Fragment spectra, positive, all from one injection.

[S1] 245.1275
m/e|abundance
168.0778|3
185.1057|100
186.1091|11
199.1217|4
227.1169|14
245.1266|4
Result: Losses from the precursor: H2O to 227.1169, C2H4O2 to 185.1057. Retention 179 s.

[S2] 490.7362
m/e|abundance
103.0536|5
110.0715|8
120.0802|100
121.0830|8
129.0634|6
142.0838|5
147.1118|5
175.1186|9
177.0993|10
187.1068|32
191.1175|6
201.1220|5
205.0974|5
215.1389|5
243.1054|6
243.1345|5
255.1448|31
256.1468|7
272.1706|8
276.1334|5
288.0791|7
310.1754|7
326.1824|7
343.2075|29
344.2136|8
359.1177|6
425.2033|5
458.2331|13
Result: By mass alone: 147.1118 C6H15N2O2+, 120.0802 C8H10N+, 103.0536 C8H7+. Possible markers: 120.0802 (phenylalanine immonium). Retention 176 s.

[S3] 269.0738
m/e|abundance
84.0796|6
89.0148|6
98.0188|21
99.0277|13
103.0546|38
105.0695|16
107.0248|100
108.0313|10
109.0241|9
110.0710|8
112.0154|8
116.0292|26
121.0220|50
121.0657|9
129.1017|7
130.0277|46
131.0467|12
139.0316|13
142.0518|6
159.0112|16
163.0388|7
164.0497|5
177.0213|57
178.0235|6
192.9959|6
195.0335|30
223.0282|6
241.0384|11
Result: By mass alone: 110.0710 C5H8N3+, 105.0695 C8H9+, 103.0546 C8H7+. Retention 178 s.

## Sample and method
Source given for the study: food metagenome
Acquired on: maXis
Sample: material: turkey; method: C18 reversed-phase UHPLC, maXis Impact, positive mode; extract: ethanol
Dataset: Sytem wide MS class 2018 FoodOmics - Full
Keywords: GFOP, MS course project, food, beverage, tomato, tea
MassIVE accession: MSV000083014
